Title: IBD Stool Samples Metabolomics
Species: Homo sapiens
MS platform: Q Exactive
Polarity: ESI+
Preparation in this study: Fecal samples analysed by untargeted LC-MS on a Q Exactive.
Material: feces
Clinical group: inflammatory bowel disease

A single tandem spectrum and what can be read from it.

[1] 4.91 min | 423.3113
{"masses": [60.0813,67.0546,81.0701,85.0285,95.0856,109.1014,115.0756,119.0857,147.1172,159.1169,209.1328,213.1642,227.1432,227.1793,319.2421,337.2527,369.2790,370.2822], "heights": [20,21,33,100,38,17,14,11,13,19,16,19,15,13,15,18,90,28], "ion": ["","C5H7+","C6H9+","C4H5O2+","C7H11+","C8H13+","C6H11O2+","C9H11+","C11H15+","C12H15+","C16H17+","C16H21+","C16H19O+","C17H23+","C24H31+","C24H33O+ (CH10O4 lost)","C25H37O2+ (3 H2O lost)",""]}
[M+H]+ of C25H42O5; probably Cholic Acid, Methyl Ester, COC(=O)CCC(C)C1CCC2C3C(O)CC4CC(O)CCC4(C)C3CC(O)C12C or a near isomer. Estimated probability 0.84.
Possible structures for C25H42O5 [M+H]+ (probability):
  Cholic Acid, Methyl Ester, COC(=O)CCC(C)C1CCC2C3C(O)CC4CC(O)CCC4(C)C3CC(O)C12C, p=31%
  CC(CC(C)C1CCC2C3C(O)CC4CC(O)CCC4(C)C3CC(O)C12C)C(=O)O, p=14%
  7-Methyl-cholic acid, CC(CCC(=O)O)C1CCC2C3C(CC(O)C12C)C1(C)CCC(O)CC1CC3(C)O, p=7%
  CC(CCC(=O)O)C1CCC2C1(C)C(O)CC1C3(C)CCC(O)CC3CC(O)C12C, p=5%
  COC(=O)CCC(C)C1CC(O)C2C3C(O)CC4CC(O)CCC4(C)C3CCC12C, p=3%
  something else, p=40%
